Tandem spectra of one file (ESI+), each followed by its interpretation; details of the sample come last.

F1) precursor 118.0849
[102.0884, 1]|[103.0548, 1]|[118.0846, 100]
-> Tentative composition C5H12NO2+. This scan alone may not settle the call. Observed at 5.5 min. Energy setting: 7.

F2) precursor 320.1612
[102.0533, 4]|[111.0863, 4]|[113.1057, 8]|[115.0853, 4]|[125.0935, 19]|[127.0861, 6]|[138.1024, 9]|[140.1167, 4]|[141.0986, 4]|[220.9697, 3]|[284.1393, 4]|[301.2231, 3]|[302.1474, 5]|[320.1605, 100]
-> Tentative formulas, best first: C13H26N3O4S+ 0.56. Top candidate: [M+H]+ of C13H25N3O4S. Mass differences fit 2 H2O to 284.1393. Fragments with one fitting formula: 140.1167 C7H14N3+, 115.0853 C5H11N2O+, 113.1057 C6H13N2+. Observed at 5.5 min. Energy setting: 23.

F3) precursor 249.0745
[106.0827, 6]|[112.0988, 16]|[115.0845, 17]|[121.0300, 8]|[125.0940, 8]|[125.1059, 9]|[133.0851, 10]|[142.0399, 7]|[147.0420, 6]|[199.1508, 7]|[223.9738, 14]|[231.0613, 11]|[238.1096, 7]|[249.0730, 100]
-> Not annotated. Observed at 5.5 min. Energy setting: 17.

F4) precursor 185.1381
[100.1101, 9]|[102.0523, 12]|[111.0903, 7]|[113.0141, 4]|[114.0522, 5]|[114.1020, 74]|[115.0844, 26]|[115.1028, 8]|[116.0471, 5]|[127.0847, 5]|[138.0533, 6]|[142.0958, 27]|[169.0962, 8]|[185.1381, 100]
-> Fragments with one fitting formula: 142.0958 C6H12N3O+, 127.0847 C6H11N2O+, 111.0903 C6H11N2+. Observed at 5.5 min. Energy setting: 12.

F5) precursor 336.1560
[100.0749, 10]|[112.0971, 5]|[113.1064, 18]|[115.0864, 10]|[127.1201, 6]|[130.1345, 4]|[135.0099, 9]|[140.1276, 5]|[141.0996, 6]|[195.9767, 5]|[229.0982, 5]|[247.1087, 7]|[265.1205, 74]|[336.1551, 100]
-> Fragments with one fitting formula: 113.1064 C6H13N2+, 100.0749 C5H10NO+. Observed at 5.5 min. Energy setting: 24.

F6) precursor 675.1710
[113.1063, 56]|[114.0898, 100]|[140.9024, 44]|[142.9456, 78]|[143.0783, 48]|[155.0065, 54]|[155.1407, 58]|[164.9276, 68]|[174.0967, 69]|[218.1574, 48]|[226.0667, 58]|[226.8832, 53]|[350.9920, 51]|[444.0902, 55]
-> Fragments with one fitting formula: 114.0898 C6H12NO+, 113.1063 C6H13N2+. Observed at 5.5 min. Energy setting: 52.

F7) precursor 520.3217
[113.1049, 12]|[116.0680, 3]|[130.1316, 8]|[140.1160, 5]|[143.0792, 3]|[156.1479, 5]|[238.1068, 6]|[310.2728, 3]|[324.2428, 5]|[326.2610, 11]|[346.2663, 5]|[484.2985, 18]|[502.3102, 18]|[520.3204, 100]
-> Mass differences fit H2O to 502.3102, 2 H2O to 484.2985. Fragments with one fitting formula: 156.1479 C8H18N3+. Observed at 5.6 min. Energy setting: 39.

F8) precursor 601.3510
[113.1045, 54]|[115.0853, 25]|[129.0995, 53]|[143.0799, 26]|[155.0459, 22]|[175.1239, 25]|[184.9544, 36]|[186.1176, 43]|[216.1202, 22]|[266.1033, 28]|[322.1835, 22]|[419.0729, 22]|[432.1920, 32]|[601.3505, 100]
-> Fragments with one fitting formula: 143.0799 C6H11N2O2+, 115.0853 C5H11N2O+. Observed at 5.5 min. Energy setting: 46.

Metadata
Source: Homo sapiens
MS platform: Agilent 6550 QTOF
Material: follicular fluid
Method: HILIC positive mode
This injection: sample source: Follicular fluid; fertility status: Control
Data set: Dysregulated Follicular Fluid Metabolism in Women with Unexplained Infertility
